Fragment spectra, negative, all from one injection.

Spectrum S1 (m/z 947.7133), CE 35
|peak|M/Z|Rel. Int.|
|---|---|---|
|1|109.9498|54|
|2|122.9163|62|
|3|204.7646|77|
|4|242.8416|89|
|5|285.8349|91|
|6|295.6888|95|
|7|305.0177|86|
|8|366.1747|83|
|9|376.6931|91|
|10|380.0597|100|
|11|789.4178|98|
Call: Ion formula probably C63H95O6-. Much of the strong signal is not assigned to this ion. RT = 436 s

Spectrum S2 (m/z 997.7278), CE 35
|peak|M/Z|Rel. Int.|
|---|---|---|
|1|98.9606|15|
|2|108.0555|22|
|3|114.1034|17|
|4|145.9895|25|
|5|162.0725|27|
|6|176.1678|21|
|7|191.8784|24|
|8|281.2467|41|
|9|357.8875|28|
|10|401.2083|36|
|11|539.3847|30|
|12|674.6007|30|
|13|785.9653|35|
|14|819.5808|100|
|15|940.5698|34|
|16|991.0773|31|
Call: Ion formula probably C65H98NaO6-. Another ion of the same compound would help confirm this. Much of the strong signal is not assigned to this ion. RT = 527 s

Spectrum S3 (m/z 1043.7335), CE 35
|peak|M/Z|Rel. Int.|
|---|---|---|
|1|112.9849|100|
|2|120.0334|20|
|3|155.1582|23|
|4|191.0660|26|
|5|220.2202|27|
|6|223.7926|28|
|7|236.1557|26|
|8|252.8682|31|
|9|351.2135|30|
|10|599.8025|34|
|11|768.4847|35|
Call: Ion formula probably C66H100NaO8-. Another ion of the same compound would help confirm this. Estimated probability 0.73. RT = 528 s.
Annotated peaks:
- 112.9849 C2H2NaO4-

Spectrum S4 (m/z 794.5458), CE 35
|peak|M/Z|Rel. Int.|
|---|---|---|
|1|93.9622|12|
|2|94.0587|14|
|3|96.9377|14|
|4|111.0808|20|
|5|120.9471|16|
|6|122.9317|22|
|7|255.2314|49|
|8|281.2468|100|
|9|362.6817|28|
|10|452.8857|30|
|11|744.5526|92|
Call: Tentatively the lipid PC 34:1 (C42H82NO8P, [M+Cl]-). RT = 452 s

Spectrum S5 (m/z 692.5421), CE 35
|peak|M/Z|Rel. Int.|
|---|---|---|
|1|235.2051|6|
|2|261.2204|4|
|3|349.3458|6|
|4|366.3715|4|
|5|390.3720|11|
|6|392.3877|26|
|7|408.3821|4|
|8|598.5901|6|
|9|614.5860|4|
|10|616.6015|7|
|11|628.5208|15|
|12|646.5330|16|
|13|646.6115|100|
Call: Reads as inorganic or metal-containing ion. This scan alone may not settle the call. Estimated probability 0.72. The spectrum may be mixed. RT = 601 s

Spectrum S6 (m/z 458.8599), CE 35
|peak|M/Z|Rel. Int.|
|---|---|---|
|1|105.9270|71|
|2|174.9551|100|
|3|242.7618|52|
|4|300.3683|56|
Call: Reads as inorganic or metal-containing ion. Estimated probability 0.65. RT = 718 s

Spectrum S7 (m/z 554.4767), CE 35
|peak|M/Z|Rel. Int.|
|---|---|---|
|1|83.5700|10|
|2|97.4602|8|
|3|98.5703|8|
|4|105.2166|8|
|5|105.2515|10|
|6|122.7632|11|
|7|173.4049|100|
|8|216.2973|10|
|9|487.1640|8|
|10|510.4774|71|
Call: Composition C33H64NO5-; not identified further. This scan alone may not settle the call. Much of the strong signal is not assigned to this ion. RT = 405 s

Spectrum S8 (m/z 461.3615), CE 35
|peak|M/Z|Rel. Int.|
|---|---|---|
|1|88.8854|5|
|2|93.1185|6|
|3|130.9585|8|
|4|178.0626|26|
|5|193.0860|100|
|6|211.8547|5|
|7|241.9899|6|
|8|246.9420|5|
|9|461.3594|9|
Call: Ranked ion formulas (unconfirmed): C29H49O4- 0.49. RT = 225 s

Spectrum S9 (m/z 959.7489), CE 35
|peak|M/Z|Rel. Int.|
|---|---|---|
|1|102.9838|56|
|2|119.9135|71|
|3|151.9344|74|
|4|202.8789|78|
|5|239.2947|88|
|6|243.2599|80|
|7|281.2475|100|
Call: Ion formula probably C65H99O5-. Another ion of the same compound would help confirm this. Much of the strong signal is not assigned to this ion. RT = 585 s

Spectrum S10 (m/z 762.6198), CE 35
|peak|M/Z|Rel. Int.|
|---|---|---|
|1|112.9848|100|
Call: Tentatively the lipid Cer 42:1;O2 (C42H83NO3, [M+CF3COO]-). Another ion of the same compound would help confirm this. Estimated probability 0.55. RT = 629 s.
Annotated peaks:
- 112.9848 C2F3O2-

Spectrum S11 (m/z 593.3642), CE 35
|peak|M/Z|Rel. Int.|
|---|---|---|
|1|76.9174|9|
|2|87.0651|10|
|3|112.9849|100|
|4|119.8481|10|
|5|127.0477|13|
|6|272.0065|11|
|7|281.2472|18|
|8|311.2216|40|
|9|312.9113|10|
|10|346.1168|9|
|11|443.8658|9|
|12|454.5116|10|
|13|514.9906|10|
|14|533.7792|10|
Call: Ion formula probably C31H54NaO9-. Another ion of the same compound would help confirm this. Estimated probability 0.61. RT = 200 s.
Annotated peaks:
- 112.9849 C2H2NaO4-

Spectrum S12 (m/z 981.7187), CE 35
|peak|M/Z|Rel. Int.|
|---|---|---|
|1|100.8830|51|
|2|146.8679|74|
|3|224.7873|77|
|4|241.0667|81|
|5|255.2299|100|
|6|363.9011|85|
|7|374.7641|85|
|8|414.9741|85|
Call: Ion formula probably C63H97O8-. RT = 401 s

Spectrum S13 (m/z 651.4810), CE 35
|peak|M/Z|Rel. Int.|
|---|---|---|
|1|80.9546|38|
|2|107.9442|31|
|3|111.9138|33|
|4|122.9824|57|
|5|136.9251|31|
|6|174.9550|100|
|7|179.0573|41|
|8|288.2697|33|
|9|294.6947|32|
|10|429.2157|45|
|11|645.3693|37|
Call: Ion formula probably C38H67O8-. Another ion of the same compound would help confirm this. Much of the strong signal is not assigned to this ion. RT = 265 s

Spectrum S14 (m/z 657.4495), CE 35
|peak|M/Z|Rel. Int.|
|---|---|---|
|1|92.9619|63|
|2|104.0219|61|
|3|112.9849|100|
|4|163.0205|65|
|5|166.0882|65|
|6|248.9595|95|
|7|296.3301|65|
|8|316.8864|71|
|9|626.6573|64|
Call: Ion formula probably C37H66ClO7-. Another ion of the same compound would help confirm this. Much of the strong signal is not assigned to this ion. The spectrum may be mixed. RT = 271 s

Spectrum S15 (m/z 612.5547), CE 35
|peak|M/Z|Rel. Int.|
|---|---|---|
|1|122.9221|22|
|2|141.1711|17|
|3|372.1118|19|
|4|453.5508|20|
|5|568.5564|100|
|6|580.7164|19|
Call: Reads as inorganic or metal-containing ion. Estimated probability 0.65. RT = 531 s

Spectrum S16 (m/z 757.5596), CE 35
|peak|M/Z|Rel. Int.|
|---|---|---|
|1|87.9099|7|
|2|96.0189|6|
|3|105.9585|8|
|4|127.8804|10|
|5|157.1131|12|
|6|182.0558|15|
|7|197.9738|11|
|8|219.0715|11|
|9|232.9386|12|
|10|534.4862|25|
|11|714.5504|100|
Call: Precursor loses HNCO to 714.5504. RT = 396 s

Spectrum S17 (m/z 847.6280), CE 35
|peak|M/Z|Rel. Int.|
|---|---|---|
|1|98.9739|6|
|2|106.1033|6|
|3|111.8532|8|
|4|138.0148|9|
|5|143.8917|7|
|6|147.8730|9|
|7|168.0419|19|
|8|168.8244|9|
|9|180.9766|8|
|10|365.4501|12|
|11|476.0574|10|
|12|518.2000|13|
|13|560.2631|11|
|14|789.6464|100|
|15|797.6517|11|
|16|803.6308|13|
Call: Ion formula probably C46H89NO10P-. The selected precursor is its M+1 isotope peak. RT = 517 s

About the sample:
Species: Homo sapiens
Instrument: Obitrap ID-X Tribrid
Study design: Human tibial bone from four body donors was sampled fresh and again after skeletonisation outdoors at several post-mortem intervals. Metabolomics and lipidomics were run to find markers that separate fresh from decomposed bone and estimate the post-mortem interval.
Time: 2-10 days (fresh, pre-placement)
Material: tibial bone
Decomposition stage: Fresh
Clinical group: deceased body donor
Method: HILIC, negative ESI, metabolomics
Study: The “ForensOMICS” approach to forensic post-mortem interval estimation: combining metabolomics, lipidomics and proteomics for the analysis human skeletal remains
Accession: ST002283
